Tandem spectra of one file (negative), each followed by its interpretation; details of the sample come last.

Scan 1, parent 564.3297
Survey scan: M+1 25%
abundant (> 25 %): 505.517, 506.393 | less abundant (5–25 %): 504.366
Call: The ion is C27H51NO9P-. This scan alone may not settle the call. Some main peaks are unassigned, so the spectrum may be mixed. Retention time: 84.5 min. Energy setting: 35.

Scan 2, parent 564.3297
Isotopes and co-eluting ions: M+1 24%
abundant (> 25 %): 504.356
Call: The ion is C27H51NO9P-. This scan alone may not settle the call. Retention time: 84.5 min. Energy setting: 35.

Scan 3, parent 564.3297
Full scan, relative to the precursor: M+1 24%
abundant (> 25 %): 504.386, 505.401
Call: The ion is C27H51NO9P-. This scan alone may not settle the call. Some main peaks are unassigned, so the spectrum may be mixed. Retention time: 84.5 min. Energy setting: 35.

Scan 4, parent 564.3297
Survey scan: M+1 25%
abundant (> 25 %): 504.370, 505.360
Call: The ion is C27H51NO9P-. This scan alone may not settle the call. Retention time: 84.6 min. Energy setting: 35.

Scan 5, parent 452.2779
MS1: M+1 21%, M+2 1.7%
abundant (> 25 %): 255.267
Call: Tentative composition C21H43NO7P-. This scan alone may not settle the call. Retention time: 84.6 min. Energy setting: 35.

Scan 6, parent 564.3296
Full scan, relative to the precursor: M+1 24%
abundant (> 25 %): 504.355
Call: The ion is C27H51NO9P-. This scan alone may not settle the call. Retention time: 84.6 min. Energy setting: 35.

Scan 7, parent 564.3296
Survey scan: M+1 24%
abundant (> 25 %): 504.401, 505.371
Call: The ion is C27H51NO9P-. This scan alone may not settle the call. Some main peaks are unassigned, so the spectrum may be mixed. Retention time: 84.6 min. Energy setting: 35.

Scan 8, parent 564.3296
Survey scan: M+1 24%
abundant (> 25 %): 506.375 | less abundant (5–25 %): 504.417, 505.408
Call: The ion is C27H51NO9P-. This scan alone may not settle the call. Some main peaks are unassigned, so the spectrum may be mixed. Retention time: 84.6 min. Energy setting: 35.

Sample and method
Listed for the study as a whole: Petroselinum crispum, blank sample
Mass spectrometer: LTQ-FT (Thermo Fisher Scientific)
Sample metadata: treatment: cultivation shelf grown; tissue: shoot; cultivar: Paramount
Project: LC-MS analysis of parsley
Accession: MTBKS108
